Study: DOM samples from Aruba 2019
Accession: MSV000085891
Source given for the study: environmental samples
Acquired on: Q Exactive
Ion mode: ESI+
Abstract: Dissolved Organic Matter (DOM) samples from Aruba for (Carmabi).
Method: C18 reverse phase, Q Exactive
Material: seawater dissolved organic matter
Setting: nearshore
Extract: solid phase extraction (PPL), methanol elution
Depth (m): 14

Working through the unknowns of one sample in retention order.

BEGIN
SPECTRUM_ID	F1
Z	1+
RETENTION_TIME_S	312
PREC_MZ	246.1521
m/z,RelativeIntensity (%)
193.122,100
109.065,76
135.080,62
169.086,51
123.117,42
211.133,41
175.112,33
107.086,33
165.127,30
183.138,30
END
Likely formula C12H23NO2S ([M+H]+, ion C12H24NO2S+). This scan alone may not settle the call.
Peak formulas, by exact mass: 107.086 C8H11+ (C4H13NO2S lost) | 109.065 C7H9O+ (C5H15NOS lost) | 123.117 C9H15+ (C3H9NO2S lost) | 135.080 C9H11O+ (C3H13NOS lost) | 165.127 C11H17O+ (CH7NOS lost) | 183.138 C11H19O2+ (CH5NS lost)

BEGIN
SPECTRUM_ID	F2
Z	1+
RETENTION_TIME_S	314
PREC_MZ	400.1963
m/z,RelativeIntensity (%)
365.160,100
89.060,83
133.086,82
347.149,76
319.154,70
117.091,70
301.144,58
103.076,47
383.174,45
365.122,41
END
Likely formula C19H26O8 ([M+NH4]+, ion C19H30NO8+). This scan alone may not settle the call.
Peak formulas, by exact mass: 89.060 C4H9O2+ | 103.076 C5H11O2+ | 117.091 C6H13O2+ | 133.086 C6H13O3+ | 301.144 C18H21O4+ (CH9NO4 lost) | 319.154 C18H23O5+ (CH7NO3 lost) | 347.149 C19H23O6+ (2 H2O + NH3 lost) | 365.160 C19H25O7+ (H2O + NH3 lost)

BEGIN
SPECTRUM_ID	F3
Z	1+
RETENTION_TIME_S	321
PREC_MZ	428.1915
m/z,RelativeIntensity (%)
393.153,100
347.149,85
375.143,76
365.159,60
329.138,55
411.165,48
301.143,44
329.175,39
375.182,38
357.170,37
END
Likely formula C20H26O9 ([M+NH4]+, ion C20H30NO9+).
Peak formulas, by exact mass: 301.143 C18H21O4+ (C2H9NO5 lost) | 329.138 C19H21O5+ (CH9NO4 lost) | 347.149 C19H23O6+ (CH7NO3 lost) | 365.159 C19H25O7+ (CH5NO2 lost) | 375.143 C20H23O7+ (2 H2O + NH3 lost) | 411.165 C20H27O9+ (NH3 lost)

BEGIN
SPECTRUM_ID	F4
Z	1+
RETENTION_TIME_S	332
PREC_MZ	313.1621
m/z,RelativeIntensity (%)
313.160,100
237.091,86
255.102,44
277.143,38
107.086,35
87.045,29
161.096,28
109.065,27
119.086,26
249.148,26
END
Small ions: 119.086 C9H11+, 109.065 C7H9O+, 107.086 C8H11+, 87.045 C4H7O2+. No confident formula. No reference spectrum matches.

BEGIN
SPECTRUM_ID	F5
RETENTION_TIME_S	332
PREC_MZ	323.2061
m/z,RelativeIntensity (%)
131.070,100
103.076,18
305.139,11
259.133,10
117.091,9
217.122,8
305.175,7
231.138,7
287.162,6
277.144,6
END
Best ion formula, uncertain: C15H31O7+.
Peak formulas, by exact mass: 103.076 C5H11O2+ | 117.091 C6H13O2+ | 131.070 C6H11O3+ (C9H20O4 lost)

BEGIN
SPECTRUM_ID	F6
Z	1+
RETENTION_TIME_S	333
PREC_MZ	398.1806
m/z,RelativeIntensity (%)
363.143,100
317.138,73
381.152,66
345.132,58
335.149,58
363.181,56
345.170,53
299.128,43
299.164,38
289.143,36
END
Likely formula C19H24O8 ([M+NH4]+, ion C19H28NO8+).
Peak formulas, by exact mass: 289.143 C17H21O4+ (C2H7NO4 lost) | 299.128 C18H19O4+ (CH9NO4 lost) | 317.138 C18H21O5+ (CH7NO3 lost) | 335.149 C18H23O6+ (CH5NO2 lost)

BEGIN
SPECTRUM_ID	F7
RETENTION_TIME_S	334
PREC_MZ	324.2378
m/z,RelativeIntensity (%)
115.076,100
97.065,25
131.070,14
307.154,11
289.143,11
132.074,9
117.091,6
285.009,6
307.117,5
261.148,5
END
Best ion formula, uncertain: C15H34NO6+. This spectrum alone may not be enough to confirm it.
Peak formulas, by exact mass: 97.065 C6H9O+ | 115.076 C6H11O2+ | 117.091 C6H13O2+ | 131.070 C6H11O3+ (C9H23NO3 lost)

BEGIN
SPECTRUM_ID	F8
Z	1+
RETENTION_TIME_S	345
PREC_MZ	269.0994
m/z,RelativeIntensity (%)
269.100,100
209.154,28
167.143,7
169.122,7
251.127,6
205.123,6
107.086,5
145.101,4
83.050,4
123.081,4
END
Best ion formula, uncertain: C11H18NaO6+. Another ion of the same compound would help confirm this.
